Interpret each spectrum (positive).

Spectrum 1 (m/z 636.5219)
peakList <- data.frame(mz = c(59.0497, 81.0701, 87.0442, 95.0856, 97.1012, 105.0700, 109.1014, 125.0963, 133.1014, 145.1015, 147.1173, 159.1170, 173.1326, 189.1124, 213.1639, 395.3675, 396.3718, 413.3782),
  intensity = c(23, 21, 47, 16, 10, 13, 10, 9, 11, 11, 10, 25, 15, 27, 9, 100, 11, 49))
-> Ion formula probably C38H70NO6+. Eluted at 6.5 min.
Annotated peaks: 59.0497 C3H7O+ | 81.0701 C6H9+ | 87.0442 C4H7O2+ | 95.0856 C7H11+ | 97.1012 C7H13+ | 105.0700 C8H9+ | 109.1014 C8H13+ | 145.1015 C11H13+ | 147.1173 C11H15+ | 159.1170 C12H15+ | 173.1326 C13H17+ | 189.1124 C9H17O4+ | 213.1639 C16H21+ | 413.3782 C29H49O+

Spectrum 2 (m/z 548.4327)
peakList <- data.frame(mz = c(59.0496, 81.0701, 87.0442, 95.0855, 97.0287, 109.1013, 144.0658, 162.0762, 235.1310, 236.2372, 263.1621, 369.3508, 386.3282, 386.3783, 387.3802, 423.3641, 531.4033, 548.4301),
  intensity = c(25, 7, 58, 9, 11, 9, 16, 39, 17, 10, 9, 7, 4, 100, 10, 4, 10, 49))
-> Ion formula probably C33H58NO5+. Eluted at 6.7 min.
Annotated peaks: 59.0496 C3H7O+ | 81.0701 C6H9+ | 87.0442 C4H7O2+ | 95.0855 C7H11+ | 97.0287 C5H5O2+ | 109.1013 C8H13+ | 144.0658 C6H10NO3+ | 162.0762 C6H12NO4+ | 236.2372 C16H30N+ | 369.3508 C27H45+ (loss of C6H13NO5) | 386.3783 C27H48N+ (loss of C6H10O5) | 531.4033 C33H55O5+ (loss of NH3) | 548.4301 precursor

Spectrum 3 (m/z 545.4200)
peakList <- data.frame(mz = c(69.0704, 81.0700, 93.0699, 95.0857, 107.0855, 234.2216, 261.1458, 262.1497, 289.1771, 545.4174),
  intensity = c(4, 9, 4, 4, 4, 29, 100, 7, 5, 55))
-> Ion formula probably C32H58NaO5+. Eluted at 6.4 min.
Annotated peaks: 81.0700 C6H9+ | 93.0699 C7H9+ | 95.0857 C7H11+ | 107.0855 C8H11+ | 261.1458 C14H22NaO3+ | 289.1771 C16H26NaO3+ | 545.4174 precursor

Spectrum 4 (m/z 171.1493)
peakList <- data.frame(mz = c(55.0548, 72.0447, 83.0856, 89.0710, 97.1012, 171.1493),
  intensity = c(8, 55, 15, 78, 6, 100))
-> Ion C9H19N2O+, likely [M+H]+ of C9H18N2O; structure open. Eluted at 6.6 min.
Possible structures for C9H18N2O [M+H]+ (probability): 3-Cyclohexyl-1,1-dimethylurea, CN(C)C(=O)NC1CCCCC1, p=0.28 | none of these, p=0.72
Annotated peaks: 55.0548 C4H7+ (loss of C5H12N2O) | 72.0447 C3H6NO+ (loss of C6H13N) | 83.0856 C6H11+ (loss of C3H8N2O) | 89.0710 C3H9N2O+ (loss of C6H10) | 97.1012 C7H13+ (loss of C2H6N2O) | 171.1493 precursor

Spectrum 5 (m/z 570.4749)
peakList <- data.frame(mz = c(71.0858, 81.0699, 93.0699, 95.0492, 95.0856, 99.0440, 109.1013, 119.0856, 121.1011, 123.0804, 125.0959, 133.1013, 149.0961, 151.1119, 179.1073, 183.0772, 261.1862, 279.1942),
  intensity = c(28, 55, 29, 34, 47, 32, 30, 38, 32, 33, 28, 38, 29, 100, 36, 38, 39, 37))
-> Ion formula probably C33H64NO6+. Eluted at 6.4 min.
Annotated peaks: 71.0858 C5H11+ | 81.0699 C6H9+ | 93.0699 C7H9+ | 95.0492 C6H7O+ | 95.0856 C7H11+ | 99.0440 C5H7O2+ | 109.1013 C8H13+ | 119.0856 C9H11+ | 149.0961 C10H13O+ | 151.1119 C10H15O+ | 179.1073 C11H15O2+ | 261.1862 C17H25O2+ | 279.1942 C17H27O3+

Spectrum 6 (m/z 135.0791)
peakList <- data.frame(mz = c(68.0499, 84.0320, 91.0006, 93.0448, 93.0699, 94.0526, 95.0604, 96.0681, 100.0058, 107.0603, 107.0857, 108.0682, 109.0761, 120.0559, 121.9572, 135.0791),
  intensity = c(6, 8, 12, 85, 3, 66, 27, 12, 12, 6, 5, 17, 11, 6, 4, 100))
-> Neutral losses: HCN to 108.0682. Low-mass fragments fit 107.0857 C8H11+, 107.0603 C6H7N2+, 95.0604 C5H7N2+, 93.0448 C5H5N2+, 68.0499 C4H6N+. Eluted at 6.8 min.

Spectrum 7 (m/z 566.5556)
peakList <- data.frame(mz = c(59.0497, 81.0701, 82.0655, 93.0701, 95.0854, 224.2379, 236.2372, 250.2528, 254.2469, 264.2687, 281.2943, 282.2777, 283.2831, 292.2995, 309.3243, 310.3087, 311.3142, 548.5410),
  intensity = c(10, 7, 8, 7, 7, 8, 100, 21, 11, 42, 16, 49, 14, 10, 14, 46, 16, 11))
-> Low-mass fragments fit 95.0854 C7H11+, 93.0701 C7H9+, 82.0655 C5H8N+, 81.0701 C6H9+, 59.0497 C3H7O+. Eluted at 6.8 min.

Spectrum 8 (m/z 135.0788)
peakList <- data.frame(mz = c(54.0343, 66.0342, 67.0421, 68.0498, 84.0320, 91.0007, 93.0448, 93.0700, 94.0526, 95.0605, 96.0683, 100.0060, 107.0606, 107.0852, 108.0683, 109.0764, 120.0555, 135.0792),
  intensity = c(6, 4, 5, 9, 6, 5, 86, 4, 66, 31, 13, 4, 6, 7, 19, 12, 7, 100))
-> Neutral losses: HCN to 108.0683. Low-mass fragments fit 107.0852 C8H11+, 107.0606 C6H7N2+, 95.0605 C5H7N2+, 93.0448 C5H5N2+, 68.0498 C4H6N+. Eluted at 6.4 min.

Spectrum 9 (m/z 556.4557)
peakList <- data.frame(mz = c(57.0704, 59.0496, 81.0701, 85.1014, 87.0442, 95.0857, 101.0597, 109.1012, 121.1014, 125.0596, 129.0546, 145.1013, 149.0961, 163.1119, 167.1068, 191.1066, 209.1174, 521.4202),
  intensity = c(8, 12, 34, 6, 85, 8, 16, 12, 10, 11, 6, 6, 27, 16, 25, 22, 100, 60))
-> Ion C32H62NO6+, likely [M+NH4]+ of C32H58O6; structure open. Eluted at 6.4 min.
Annotated peaks: 57.0704 C4H9+ | 59.0496 C3H7O+ | 81.0701 C6H9+ | 85.1014 C6H13+ | 87.0442 C4H7O2+ | 95.0857 C7H11+ | 101.0597 C5H9O2+ | 109.1012 C8H13+ | 125.0596 C7H9O2+ | 129.0546 C6H9O3+ | 145.1013 C11H13+ | 149.0961 C10H13O+ | 163.1119 C11H15O+ | 167.1068 C10H15O2+ | 191.1066 C12H15O2+ | 209.1174 C12H17O3+ | 521.4202 C32H57O5+ (loss of H2O + NH3)

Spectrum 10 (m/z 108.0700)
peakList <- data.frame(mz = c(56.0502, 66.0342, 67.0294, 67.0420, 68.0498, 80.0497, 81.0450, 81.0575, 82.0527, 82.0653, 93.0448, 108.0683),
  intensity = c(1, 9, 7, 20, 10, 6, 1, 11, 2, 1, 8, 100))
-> Low-mass fragments fit 93.0448 C5H5N2+, 81.0450 C4H5N2+, 80.0497 C5H6N+, 68.0498 C4H6N+, 67.0294 C3H3N2+, 66.0342 C4H4N+. Eluted at 6.7 min.

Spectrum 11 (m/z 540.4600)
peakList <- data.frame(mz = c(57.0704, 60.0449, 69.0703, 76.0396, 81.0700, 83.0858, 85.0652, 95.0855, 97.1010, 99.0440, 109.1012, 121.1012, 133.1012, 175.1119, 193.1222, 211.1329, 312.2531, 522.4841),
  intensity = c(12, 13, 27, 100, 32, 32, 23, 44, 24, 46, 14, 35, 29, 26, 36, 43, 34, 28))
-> Ion C32H62NO5+, likely [M+H]+ of C32H61NO5; structure open. This scan alone may not settle the call. Eluted at 6.7 min.
Possible structures for C32H61NO5 [M+H]+ (probability): CC(C)CCCCCCCCCCCC(=O)OC(CCCCCCCCCC(C)C)CC(=O)NCC(=O)O, p=0.26 | 2-(8-pentadecanoyloxypentadecanoylamino)acetic acid, CCCCCCCCCCCCCCC(=O)OC(CCCCCCC)CCCCCCC(=O)NCC(=O)O, p=0.05 | CC(C)CCCCCCCCCCC(=O)OC(CCCCCCCCCCC(C)C)CC(=O)NCC(=O)O, p=0.03 | none of these, p=0.66
Annotated peaks: 57.0704 C4H9+ | 60.0449 C2H6NO+ | 69.0703 C5H9+ | 76.0396 C2H6NO2+ | 81.0700 C6H9+ | 83.0858 C6H11+ | 85.0652 C5H9O+ | 95.0855 C7H11+ | 97.1010 C7H13+ | 99.0440 C5H7O2+ | 109.1012 C8H13+ | 175.1119 C12H15O+ | 193.1222 C12H17O2+ | 211.1329 C12H19O3+ | 312.2531 C18H34NO3+

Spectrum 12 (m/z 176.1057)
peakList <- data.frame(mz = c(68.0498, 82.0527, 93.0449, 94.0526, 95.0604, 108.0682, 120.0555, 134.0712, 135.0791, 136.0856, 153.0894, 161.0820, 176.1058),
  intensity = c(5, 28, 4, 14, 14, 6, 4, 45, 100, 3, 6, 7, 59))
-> Ion formula probably C9H15NNaO+. This ion alone may not settle the call. Eluted at 6.8 min.

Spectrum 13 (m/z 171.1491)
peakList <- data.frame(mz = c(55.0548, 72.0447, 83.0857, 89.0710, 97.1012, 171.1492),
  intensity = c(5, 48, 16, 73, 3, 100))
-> Ion C9H19N2O+, likely [M+H]+ of C9H18N2O; structure open. Eluted at 6.4 min.
Possible structures for C9H18N2O [M+H]+ (probability): 3-Cyclohexyl-1,1-dimethylurea, CN(C)C(=O)NC1CCCCC1, p=0.28 | none of these, p=0.72
Annotated peaks: 55.0548 C4H7+ (loss of C5H12N2O) | 72.0447 C3H6NO+ (loss of C6H13N) | 83.0857 C6H11+ (loss of C3H8N2O) | 89.0710 C3H9N2O+ (loss of C6H10) | 97.1012 C7H13+ (loss of C2H6N2O) | 171.1492 precursor

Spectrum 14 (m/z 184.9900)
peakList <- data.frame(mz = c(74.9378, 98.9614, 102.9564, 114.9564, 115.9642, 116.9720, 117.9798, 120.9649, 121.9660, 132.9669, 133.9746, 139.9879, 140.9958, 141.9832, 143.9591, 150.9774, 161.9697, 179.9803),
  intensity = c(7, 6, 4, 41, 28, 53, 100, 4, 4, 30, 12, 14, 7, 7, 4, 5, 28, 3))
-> Reads as inorganic or metal-containing ion. Eluted at 6.7 min.

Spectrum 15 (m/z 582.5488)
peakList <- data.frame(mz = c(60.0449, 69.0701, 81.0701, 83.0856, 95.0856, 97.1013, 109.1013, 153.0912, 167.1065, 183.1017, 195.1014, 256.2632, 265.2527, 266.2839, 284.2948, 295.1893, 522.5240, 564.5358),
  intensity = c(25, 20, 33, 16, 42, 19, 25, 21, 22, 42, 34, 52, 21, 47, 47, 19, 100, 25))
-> Likely the lipid Cer 36:1;O3 (C36H71NO4, [M+H]+). This scan alone may not settle the call. Eluted at 6.4 min.
Annotated peaks: 60.0449 C2H6NO+ | 69.0701 C5H9+ | 81.0701 C6H9+ | 83.0856 C6H11+ | 95.0856 C7H11+ | 97.1013 C7H13+ | 109.1013 C8H13+ | 153.0912 C9H13O2+ | 167.1065 C10H15O2+ | 183.1017 C10H15O3+ | 195.1014 C11H15O3+ | 256.2632 C16H34NO+ | 265.2527 C18H33O+ | 266.2839 C18H36N+ | 284.2948 C18H38NO+ | 522.5240 C34H68NO2+ (loss of C2H4O2) | 564.5358 C36H70NO3+ (loss of H2O)

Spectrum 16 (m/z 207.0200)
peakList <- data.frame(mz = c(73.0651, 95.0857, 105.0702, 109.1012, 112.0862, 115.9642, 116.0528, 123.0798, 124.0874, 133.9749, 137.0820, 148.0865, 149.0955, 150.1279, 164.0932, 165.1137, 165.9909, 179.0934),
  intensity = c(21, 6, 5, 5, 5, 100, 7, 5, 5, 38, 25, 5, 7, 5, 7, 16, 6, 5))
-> Not annotated. Eluted at 6.6 min.

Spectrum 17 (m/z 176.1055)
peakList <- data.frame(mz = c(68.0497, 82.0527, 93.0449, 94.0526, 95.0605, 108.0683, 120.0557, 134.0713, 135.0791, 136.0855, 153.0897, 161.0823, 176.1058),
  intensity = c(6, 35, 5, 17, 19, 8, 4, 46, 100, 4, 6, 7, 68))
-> Ion formula probably C9H15NNaO+. This ion alone may not settle the call. Eluted at 6.6 min.

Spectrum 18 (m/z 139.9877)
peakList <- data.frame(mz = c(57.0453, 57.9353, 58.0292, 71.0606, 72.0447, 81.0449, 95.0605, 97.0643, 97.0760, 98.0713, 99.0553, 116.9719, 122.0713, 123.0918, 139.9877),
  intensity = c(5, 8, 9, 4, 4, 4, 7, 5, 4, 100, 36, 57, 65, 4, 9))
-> Reads as inorganic or metal-containing ion. This scan alone may not settle the call. Eluted at 6.7 min.

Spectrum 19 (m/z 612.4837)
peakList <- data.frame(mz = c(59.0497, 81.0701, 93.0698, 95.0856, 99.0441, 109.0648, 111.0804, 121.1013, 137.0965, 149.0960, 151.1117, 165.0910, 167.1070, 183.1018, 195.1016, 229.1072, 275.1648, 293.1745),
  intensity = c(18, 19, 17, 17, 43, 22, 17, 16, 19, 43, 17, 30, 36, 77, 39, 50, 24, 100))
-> Ion formula probably C35H66NO7+. Eluted at 6.4 min.
Annotated peaks: 59.0497 C3H7O+ | 81.0701 C6H9+ | 93.0698 C7H9+ | 95.0856 C7H11+ | 99.0441 C5H7O2+ | 109.0648 C7H9O+ | 111.0804 C7H11O+ | 137.0965 C9H13O+ | 149.0960 C10H13O+ | 151.1117 C10H15O+ | 165.0910 C10H13O2+ | 167.1070 C10H15O2+ | 183.1018 C10H15O3+ | 195.1016 C11H15O3+ | 229.1072 C11H17O5+ | 275.1648 C17H23O3+ | 293.1745 C17H25O4+

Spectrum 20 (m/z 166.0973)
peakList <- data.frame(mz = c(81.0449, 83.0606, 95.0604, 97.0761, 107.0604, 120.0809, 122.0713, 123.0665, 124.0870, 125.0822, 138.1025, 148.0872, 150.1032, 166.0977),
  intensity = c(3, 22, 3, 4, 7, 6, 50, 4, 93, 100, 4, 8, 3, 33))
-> Ion C8H12N3O+, likely [M+H]+ of C8H11N3O; structure open. Eluted at 6.3 min.
Possible structures for C8H11N3O [M+H]+ (probability): N-[(2-methylpyrimidin-4-yl)methyl]acetamide, CC(=O)NCc1ccnc(C)n1, p=0.05 | CC(=O)Cc1cnc(C)nc1N (in silico), p=0.05 | Cc1ncc(CCC=O)c(N)n1 (in silico), p=0.03 | none of these, p=0.87
Annotated peaks: 83.0606 C4H7N2+ (loss of C4H5NO) | 97.0761 C5H9N2+ (loss of C3H3NO) | 107.0604 C6H7N2+ (loss of C2H5NO) | 122.0713 C6H8N3+ (loss of C2H4O) | 124.0870 C6H10N3+ (loss of C2H2O) | 148.0872 C8H10N3+ (loss of H2O) | 166.0977 precursor

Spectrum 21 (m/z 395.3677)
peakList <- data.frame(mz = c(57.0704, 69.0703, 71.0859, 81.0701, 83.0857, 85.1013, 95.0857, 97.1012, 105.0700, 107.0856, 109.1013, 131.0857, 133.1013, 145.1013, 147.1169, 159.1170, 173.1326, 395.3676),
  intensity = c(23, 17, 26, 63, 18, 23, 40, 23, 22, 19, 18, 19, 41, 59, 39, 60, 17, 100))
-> Ion C29H47+, likely [M+H-2H2O]+ of C29H50O2; structure open. Class: Steroids and steroid derivatives. Eluted at 6.7 min.
Annotated peaks: 57.0704 C4H9+ | 69.0703 C5H9+ | 71.0859 C5H11+ | 81.0701 C6H9+ | 83.0857 C6H11+ | 85.1013 C6H13+ | 95.0857 C7H11+ | 97.1012 C7H13+ | 105.0700 C8H9+ | 107.0856 C8H11+ | 109.1013 C8H13+ | 131.0857 C10H11+ | 145.1013 C11H13+ | 147.1169 C11H15+ | 159.1170 C12H15+ | 173.1326 C13H17+ | 395.3676 precursor

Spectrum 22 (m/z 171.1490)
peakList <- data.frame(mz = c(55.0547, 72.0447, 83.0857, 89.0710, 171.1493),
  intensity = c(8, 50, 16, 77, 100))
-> Ion C9H19N2O+, likely [M+H]+ of C9H18N2O; structure open. Eluted at 6.8 min.
Possible structures for C9H18N2O [M+H]+ (probability): 3-Cyclohexyl-1,1-dimethylurea, CN(C)C(=O)NC1CCCCC1, p=0.28 | none of these, p=0.72
Annotated peaks: 55.0547 C4H7+ (loss of C5H12N2O) | 72.0447 C3H6NO+ (loss of C6H13N) | 83.0857 C6H11+ (loss of C3H8N2O) | 89.0710 C3H9N2O+ (loss of C6H10) | 171.1493 precursor

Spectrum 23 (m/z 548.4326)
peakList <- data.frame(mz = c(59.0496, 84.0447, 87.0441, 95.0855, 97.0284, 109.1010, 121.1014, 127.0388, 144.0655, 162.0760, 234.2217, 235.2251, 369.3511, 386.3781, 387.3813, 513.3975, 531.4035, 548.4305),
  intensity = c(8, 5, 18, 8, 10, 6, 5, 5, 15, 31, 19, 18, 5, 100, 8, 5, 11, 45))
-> Ion formula probably C33H58NO5+. Eluted at 6.4 min.
Annotated peaks: 59.0496 C3H7O+ | 84.0447 C4H6NO+ | 87.0441 C4H7O2+ | 95.0855 C7H11+ | 97.0284 C5H5O2+ | 109.1010 C8H13+ | 127.0388 C6H7O3+ | 144.0655 C6H10NO3+ | 162.0760 C6H12NO4+ | 234.2217 C16H28N+ | 369.3511 C27H45+ (loss of C6H13NO5) | 386.3781 C27H48N+ (loss of C6H10O5) | 531.4035 C33H55O5+ (loss of NH3) | 548.4305 precursor

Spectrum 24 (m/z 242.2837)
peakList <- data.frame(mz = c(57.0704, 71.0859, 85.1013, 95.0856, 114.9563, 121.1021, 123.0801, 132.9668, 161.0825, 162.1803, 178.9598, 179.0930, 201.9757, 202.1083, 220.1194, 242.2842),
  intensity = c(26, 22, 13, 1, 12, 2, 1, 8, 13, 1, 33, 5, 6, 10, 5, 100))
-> Ion formula C16H36N+; adduct and structure open. May be an in-source fragment. Eluted at 6.8 min.

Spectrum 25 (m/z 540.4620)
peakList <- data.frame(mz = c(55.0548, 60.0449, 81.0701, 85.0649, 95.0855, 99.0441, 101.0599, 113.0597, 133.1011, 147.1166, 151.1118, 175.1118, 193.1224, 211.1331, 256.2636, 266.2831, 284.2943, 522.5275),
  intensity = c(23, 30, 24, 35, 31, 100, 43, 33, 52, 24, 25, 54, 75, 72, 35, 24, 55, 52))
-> Ion formula probably C32H62NO5+. Eluted at 6.6 min.
Annotated peaks: 55.0548 C4H7+ | 81.0701 C6H9+ | 85.0649 C5H9O+ | 95.0855 C7H11+ | 99.0441 C5H7O2+ | 101.0599 C5H9O2+ | 113.0597 C6H9O2+ | 147.1166 C11H15+ | 151.1118 C10H15O+ | 175.1118 C12H15O+ | 193.1224 C12H17O2+ | 211.1331 C12H19O3+ | 256.2636 C16H34NO+ | 266.2831 C18H36N+ | 284.2943 C18H38NO+

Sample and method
Sample origin: Homo sapiens
MS platform: Q Exactive
Method: C18 positive ESI, Q Exactive
Material: feces
Extract: ethanol-water (9:1)
Clinical group: healthy
Project: Amerindians UrbanizationGradient
Keywords: feces, urine, skin, urban
